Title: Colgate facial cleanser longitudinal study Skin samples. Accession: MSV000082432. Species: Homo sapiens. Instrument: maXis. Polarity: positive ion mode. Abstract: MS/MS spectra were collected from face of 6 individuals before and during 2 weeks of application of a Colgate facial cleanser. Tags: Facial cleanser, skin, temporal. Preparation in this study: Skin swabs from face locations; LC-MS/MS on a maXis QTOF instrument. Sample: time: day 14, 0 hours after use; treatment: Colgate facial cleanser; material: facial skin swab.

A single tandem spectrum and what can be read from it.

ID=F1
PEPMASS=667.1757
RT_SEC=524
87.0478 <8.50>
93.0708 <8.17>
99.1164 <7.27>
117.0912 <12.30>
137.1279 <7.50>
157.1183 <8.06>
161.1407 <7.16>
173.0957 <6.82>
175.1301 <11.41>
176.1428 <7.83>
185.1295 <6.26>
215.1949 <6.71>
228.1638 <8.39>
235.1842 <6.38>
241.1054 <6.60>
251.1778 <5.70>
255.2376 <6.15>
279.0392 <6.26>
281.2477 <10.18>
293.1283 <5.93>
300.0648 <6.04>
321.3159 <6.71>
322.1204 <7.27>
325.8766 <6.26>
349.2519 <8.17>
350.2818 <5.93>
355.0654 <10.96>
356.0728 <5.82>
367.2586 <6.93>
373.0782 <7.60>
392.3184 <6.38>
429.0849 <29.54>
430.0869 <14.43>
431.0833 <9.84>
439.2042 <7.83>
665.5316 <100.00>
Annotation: Small ions: 161.1407 C6H17N4O+, 99.1164 C7H15+, 93.0708 C7H9+.
